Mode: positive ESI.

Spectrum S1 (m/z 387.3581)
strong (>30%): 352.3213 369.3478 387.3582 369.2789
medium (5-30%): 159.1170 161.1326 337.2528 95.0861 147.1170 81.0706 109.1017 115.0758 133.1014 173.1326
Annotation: Ion C22H47N2O3+, likely [M+H]+ of C22H46N2O3; structure open. (p = 0.82). Retention 469 s.
Assigned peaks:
  81.0706: C6H9+
  95.0861: C7H11+
  109.1017: C8H13+
  115.0758: C6H11O2+
  133.1014: C10H13+
  147.1170: C11H15+
  159.1170: C12H15+
  161.1326: C12H17+
  173.1326: C13H17+
  352.3213: C22H42NO2+ loss of H2O + NH3
  369.3478: C22H45N2O2+ loss of H2O
  387.3582: C22H47N2O3+ precursor

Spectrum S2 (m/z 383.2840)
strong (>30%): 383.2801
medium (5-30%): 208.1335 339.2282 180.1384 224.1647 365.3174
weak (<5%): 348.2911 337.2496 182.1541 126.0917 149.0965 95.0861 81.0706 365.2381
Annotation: Low-mass fragments fit 149.0965 C10H13O+, 126.0917 C7H12NO+, 95.0861 C7H11+, 81.0706 C6H9+. Retention 479 s.

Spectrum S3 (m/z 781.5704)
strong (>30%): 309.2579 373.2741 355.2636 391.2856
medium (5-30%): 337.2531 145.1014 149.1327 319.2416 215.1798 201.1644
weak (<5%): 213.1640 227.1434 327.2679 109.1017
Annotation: Low-mass fragments fit 149.1327 C11H17+, 145.1014 C11H13+. Retention 487 s.

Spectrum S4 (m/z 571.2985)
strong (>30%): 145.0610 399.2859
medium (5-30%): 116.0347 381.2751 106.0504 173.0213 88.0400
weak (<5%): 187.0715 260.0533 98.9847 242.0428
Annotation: Best ion formula, uncertain: C24H48N2O11P+. Class: Carboxylic acids and derivatives. (p = 0.66). Retention 493 s.
Assigned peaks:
  88.0400: C3H6NO2+
  106.0504: C3H8NO3+
  116.0347: C4H6NO3+
  145.0610: C5H9N2O3+
  173.0213: C3H10O6P+
  187.0715: C7H11N2O4+
  260.0533: C6H15NO8P+
  381.2751: C21H37N2O4+ loss of C3H11O7P
  399.2859: C21H39N2O5+ loss of C3H9O6P

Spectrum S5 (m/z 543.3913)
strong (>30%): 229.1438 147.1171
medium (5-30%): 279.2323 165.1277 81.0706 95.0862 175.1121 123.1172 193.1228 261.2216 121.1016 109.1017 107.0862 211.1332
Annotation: Ion C30H55O8+, likely [M+H]+ of C30H54O8; structure open. (p = 0.77). Retention 494 s.
Assigned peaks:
  81.0706: C6H9+
  95.0862: C7H11+
  107.0862: C8H11+
  109.1017: C8H13+
  121.1016: C9H13+
  123.1172: C9H15+
  147.1171: C11H15+
  165.1277: C11H17O+
  175.1121: C12H15O+
  193.1228: C12H17O2+
  211.1332: C12H19O3+
  229.1438: C12H21O4+
  261.2216: C18H29O+
  279.2323: C18H31O2+

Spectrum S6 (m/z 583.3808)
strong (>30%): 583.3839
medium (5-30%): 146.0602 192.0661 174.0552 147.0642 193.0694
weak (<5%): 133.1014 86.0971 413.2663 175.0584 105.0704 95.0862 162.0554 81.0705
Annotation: Low-mass fragments fit 133.1014 C10H13+, 105.0704 C8H9+, 95.0862 C7H11+, 86.0971 C5H12N+, 81.0705 C6H9+. Often a marker: 86.0971 (leucine or isoleucine immonium); isomers are possible. Retention 497 s.

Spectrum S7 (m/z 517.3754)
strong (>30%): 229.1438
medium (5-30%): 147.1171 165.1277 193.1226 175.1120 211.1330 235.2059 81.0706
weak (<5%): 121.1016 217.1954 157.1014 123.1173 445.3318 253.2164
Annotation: Ion C28H53O8+, likely [M+H]+ of C28H52O8; structure open. (p = 0.81). Retention 514 s.
Assigned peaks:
  81.0706: C6H9+
  121.1016: C9H13+
  123.1173: C9H15+
  147.1171: C11H15+
  157.1014: C12H13+
  165.1277: C11H17O+
  175.1120: C12H15O+
  193.1226: C12H17O2+
  211.1330: C12H19O3+
  217.1954: C16H25+
  229.1438: C12H21O4+
  235.2059: C16H27O+
  253.2164: C16H29O2+
  445.3318: C28H45O4+ loss of H8O4

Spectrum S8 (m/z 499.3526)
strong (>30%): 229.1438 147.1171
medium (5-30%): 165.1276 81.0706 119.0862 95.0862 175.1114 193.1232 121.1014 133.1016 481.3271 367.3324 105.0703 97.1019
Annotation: Low-mass fragments fit 165.1276 C11H17O+, 147.1171 C11H15+, 133.1016 C10H13+, 121.1014 C9H13+, 119.0862 C9H11+, 105.0703 C8H9+, 97.1019 C7H13+, 95.0862 C7H11+, 81.0706 C6H9+. Candidate ion formulas, none certain: C30H47N2O4+ 0.37. Retention 515 s.

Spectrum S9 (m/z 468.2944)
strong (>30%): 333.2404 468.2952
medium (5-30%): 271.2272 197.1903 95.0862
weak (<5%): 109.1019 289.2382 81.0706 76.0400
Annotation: Low-mass fragments fit 95.0862 C7H11+. Candidate ion formulas, none certain: C23H43NNaO7+ 0.12. Retention 517 s.

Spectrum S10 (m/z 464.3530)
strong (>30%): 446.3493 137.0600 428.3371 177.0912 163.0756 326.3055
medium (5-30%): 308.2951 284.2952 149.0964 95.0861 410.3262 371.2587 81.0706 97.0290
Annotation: Low-mass fragments fit 149.0964 C10H13O+, 97.0290 C5H5O2+, 95.0861 C7H11+, 81.0706 C6H9+. Retention 518 s.

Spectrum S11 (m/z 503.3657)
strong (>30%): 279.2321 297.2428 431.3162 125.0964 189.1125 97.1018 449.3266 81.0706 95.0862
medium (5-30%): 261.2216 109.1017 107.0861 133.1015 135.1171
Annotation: Low-mass fragments fit 135.1171 C10H15+, 133.1015 C10H13+, 125.0964 C8H13O+, 109.1017 C8H13+, 107.0861 C8H11+, 97.1018 C7H13+, 95.0862 C7H11+, 81.0706 C6H9+. Retention 521 s.

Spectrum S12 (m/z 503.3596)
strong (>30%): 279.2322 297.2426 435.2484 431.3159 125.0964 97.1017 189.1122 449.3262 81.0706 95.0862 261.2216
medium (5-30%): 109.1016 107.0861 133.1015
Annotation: Low-mass fragments fit 133.1015 C10H13+, 125.0964 C8H13O+, 109.1016 C8H13+, 107.0861 C8H11+, 97.1017 C7H13+, 95.0862 C7H11+, 81.0706 C6H9+. Retention 522 s.

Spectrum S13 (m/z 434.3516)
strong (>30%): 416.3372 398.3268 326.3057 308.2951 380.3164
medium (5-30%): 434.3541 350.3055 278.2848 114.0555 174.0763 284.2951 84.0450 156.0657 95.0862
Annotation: Low-mass fragments fit 156.0657 C7H10NO3+, 114.0555 C5H8NO2+, 95.0862 C7H11+, 84.0450 C4H6NO+. Retention 525 s.

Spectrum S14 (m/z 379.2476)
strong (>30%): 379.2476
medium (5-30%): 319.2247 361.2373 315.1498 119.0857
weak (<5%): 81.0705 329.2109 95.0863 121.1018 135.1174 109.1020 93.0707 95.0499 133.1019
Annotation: Precursor loses H2O to 361.2373. Low-mass fragments fit 135.1174 C10H15+, 133.1019 C10H13+, 121.1018 C9H13+, 119.0857 C9H11+, 109.1020 C8H13+, 95.0863 C7H11+, 95.0499 C6H7O+, 93.0707 C7H9+, 81.0705 C6H9+. Retention 525 s.

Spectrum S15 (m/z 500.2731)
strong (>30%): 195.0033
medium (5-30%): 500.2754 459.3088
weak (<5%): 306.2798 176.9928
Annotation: Ion C23H44NNaO7P+, likely [M+Na]+ of C23H44NO7P; structure open. Class: Glycerophospholipids. (p = 0.97). Retention 527 s.
Ranked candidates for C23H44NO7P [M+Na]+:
  GP-NAE 18:2, CCCCCC=CCC=CCCCCCCCC(=O)NCCOP(=O)(O)OCC(O)CO (0.24)
  other (0.76)
Assigned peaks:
  195.0033: C3H9NaO6P+
  306.2798: C20H36NO+ loss of C3H8NaO6P
  500.2754: C23H44NNaO7P+ precursor

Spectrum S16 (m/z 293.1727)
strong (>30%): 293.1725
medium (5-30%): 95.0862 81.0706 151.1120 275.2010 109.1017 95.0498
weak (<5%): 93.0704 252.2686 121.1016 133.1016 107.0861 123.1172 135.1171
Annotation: Ion C15H26NaO4+, likely [M+Na]+ of C15H26O4; structure open. (p = 0.72). Retention 529 s.
Assigned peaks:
  81.0706: C6H9+
  93.0704: C7H9+
  95.0498: C6H7O+ loss of C9H19NaO3
  95.0862: C7H11+ loss of C8H15NaO4
  107.0861: C8H11+ loss of C7H15NaO4
  109.1017: C8H13+ loss of C7H13NaO4
  121.1016: C9H13+ loss of C6H13NaO4
  123.1172: C9H15+ loss of C6H11NaO4
  133.1016: C10H13+ loss of C5H13NaO4
  135.1171: C10H15+ loss of C5H11NaO4
  151.1120: C10H15O+ loss of C5H11NaO3
  293.1725: C15H26NaO4+ precursor

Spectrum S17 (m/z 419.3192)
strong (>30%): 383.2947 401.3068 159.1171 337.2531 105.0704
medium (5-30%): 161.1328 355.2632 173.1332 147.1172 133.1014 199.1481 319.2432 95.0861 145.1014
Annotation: Low-mass fragments fit 173.1332 C13H17+, 161.1328 C12H17+, 159.1171 C12H15+, 147.1172 C11H15+, 145.1014 C11H13+, 133.1014 C10H13+, 105.0704 C8H9+, 95.0861 C7H11+. Retention 529 s.

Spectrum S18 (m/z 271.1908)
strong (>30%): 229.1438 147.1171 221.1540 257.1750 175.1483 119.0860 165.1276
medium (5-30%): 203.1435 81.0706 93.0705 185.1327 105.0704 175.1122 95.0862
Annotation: Tentatively the lipid FA 14:2;O2 methyl ester (C15H26O4, [M+H]+). (p = 0.52). Retention 529 s.
Assigned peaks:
  81.0706: C6H9+ loss of C9H18O4
  93.0705: C7H9+ loss of C8H18O4
  95.0862: C7H11+ loss of C8H16O4
  105.0704: C8H9+ loss of C7H18O4
  119.0860: C9H11+ loss of C6H16O4
  147.1171: C11H15+ loss of C4H12O4
  165.1276: C11H17O+ loss of C4H10O3
  175.1122: C12H15O+ loss of C3H12O3
  175.1483: C13H19+ loss of C2H8O4
  185.1327: C14H17+ loss of CH10O4
  203.1435: C14H19O+ loss of CH8O3
  221.1540: C14H21O2+ loss of CH6O2
  229.1438: C12H21O4+ loss of C3H6
  257.1750: C14H25O4+ loss of CH2

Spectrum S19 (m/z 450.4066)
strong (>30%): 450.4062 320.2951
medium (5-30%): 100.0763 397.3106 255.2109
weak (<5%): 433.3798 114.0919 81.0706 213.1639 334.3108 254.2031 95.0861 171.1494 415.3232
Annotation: Ion C27H52N3O2+, likely [M+H]+ of C27H51N3O2; structure open. (p = 0.89). Retention 530 s.
Ranked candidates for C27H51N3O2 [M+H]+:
  CCCCCC=CCC=CCCCCCCCC(=O)NCCCCNCCCNC(C)=O (in silico) (0.08)
  other (0.92)
Assigned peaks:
  81.0706: C6H9+
  95.0861: C7H11+
  100.0763: C5H10NO+
  114.0919: C6H12NO+
  171.1494: C9H19N2O+
  213.1639: C16H21+
  320.2951: C21H38NO+ loss of C6H14N2O
  334.3108: C22H40NO+ loss of C5H12N2O
  433.3798: C27H49N2O2+ loss of NH3
  450.4062: C27H52N3O2+ precursor

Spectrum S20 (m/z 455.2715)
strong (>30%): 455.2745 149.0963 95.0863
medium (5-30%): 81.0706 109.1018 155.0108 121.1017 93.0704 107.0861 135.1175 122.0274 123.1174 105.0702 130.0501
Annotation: Low-mass fragments fit 149.0963 C10H13O+, 135.1175 C10H15+, 130.0501 C5H8NO3+, 123.1174 C9H15+, 121.1017 C9H13+, 109.1018 C8H13+, 107.0861 C8H11+, 105.0702 C8H9+, 95.0863 C7H11+, 93.0704 C7H9+, 81.0706 C6H9+. Retention 531 s.

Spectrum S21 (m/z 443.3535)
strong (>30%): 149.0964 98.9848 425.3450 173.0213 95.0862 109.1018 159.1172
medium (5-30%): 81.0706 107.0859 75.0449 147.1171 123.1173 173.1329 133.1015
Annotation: Composition C29H47O3+; not identified further. A better scan would help confirm this. (p = 0.92). Retention 532 s.
Assigned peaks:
  75.0449: C3H7O2+
  81.0706: C6H9+
  95.0862: C7H11+
  107.0859: C8H11+
  109.1018: C8H13+
  123.1173: C9H15+
  133.1015: C10H13+
  147.1171: C11H15+
  149.0964: C10H13O+
  159.1172: C12H15+
  173.1329: C13H17+

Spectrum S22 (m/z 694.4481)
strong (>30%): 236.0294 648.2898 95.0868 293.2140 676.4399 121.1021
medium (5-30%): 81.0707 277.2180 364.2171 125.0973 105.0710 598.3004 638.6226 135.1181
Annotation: Precursor loses H2O to 676.4399. Low-mass fragments fit 121.1021 C9H13+, 81.0707 C6H9+. Retention 537 s.

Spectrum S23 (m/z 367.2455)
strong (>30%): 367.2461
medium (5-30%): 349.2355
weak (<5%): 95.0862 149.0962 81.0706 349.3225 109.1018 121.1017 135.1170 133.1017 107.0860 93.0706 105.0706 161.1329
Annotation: Likely bempedoic acid, CC(C)(CCCCCC(O)CCCCCC(C)(C)C(=O)O)C(=O)O or a close isomer (C19H36O5, [M+Na]+). Class: Fatty Acyls. (p = 0.72). Retention 540 s.
Ranked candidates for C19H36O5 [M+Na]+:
  bempedoic acid, CC(C)(CCCCCC(O)CCCCCC(C)(C)C(=O)O)C(=O)O (0.72)
  10-hydroxynonadecanedioic acid, O=C(O)CCCCCCCCC(O)CCCCCCCCC(=O)O (0.05)
  other (0.23)
Assigned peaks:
  81.0706: C6H9+
  93.0706: C7H9+
  95.0862: C7H11+
  105.0706: C8H9+
  107.0860: C8H11+
  109.1018: C8H13+
  121.1017: C9H13+
  133.1017: C10H13+
  135.1170: C10H15+
  149.0962: C10H13O+
  161.1329: C12H17+
  349.2355: C19H34NaO4+ loss of H2O
  367.2461: C19H36NaO5+ precursor

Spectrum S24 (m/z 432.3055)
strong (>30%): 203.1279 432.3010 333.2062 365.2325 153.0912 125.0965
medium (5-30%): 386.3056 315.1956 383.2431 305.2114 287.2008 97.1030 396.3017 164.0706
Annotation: Low-mass fragments fit 125.0965 C8H13O+. Retention 546 s.

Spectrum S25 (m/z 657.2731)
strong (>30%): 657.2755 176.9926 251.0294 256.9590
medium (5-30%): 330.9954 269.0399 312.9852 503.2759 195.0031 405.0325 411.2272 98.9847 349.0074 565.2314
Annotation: Not annotated. Retention 547 s.

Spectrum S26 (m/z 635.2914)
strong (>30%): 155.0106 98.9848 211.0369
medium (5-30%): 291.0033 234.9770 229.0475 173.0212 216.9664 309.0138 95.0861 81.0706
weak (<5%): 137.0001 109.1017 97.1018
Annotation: Low-mass fragments fit 95.0861 C7H11+, 81.0706 C6H9+. Retention 547 s.

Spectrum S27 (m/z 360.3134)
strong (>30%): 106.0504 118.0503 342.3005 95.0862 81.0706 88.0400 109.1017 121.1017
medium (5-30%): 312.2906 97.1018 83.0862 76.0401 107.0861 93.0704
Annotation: Low-mass fragments fit 121.1017 C9H13+, 118.0503 C4H8NO3+, 109.1017 C8H13+, 107.0861 C8H11+, 106.0504 C3H8NO3+, 97.1018 C7H13+, 95.0862 C7H11+, 93.0704 C7H9+, 88.0400 C3H6NO2+, 83.0862 C6H11+, 81.0706 C6H9+, 76.0401 C2H6NO2+. Retention 549 s.

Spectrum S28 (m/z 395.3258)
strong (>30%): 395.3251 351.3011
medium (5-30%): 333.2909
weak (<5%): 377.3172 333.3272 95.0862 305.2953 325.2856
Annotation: Candidate ion formulas, none certain: C23H43N2O3+ 0.83. Top candidate: [M+H]+ of C23H42N2O3. Assuming C23H43N2O3+: fragments: 377.3172 C23H41N2O2+, 351.3011 C21H39N2O2+, 333.3272 C22H41N2+, 333.2909 C21H37N2O+. Retention 549 s.

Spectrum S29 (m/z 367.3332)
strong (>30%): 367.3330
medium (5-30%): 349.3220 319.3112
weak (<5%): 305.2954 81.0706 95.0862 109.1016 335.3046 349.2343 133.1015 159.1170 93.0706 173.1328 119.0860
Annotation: Best ion formula, uncertain: C22H43N2O2+. This ion alone may not settle the call. (p = 0.54). Retention 550 s.
Assigned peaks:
  81.0706: C6H9+
  93.0706: C7H9+
  95.0862: C7H11+
  109.1016: C8H13+
  119.0860: C9H11+
  133.1015: C10H13+
  159.1170: C12H15+
  173.1328: C13H17+ loss of C9H26N2O2
  305.2954: C20H37N2+ loss of C2H6O2
  319.3112: C21H39N2+ loss of CH4O2
  349.3220: C22H41N2O+ loss of H2O
  367.3330: C22H43N2O2+ precursor

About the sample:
Organism: Mus musculus
Instrument: Q Exactive
Study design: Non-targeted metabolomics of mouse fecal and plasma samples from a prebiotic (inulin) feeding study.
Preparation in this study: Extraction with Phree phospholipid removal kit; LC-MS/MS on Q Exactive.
Sample metadata: extract: Phree phospholipid removal kit; treatment: inulin prebiotic; material: feces
Project: Plasma and Fecal Samples
Keywords: metabolomics, plasma
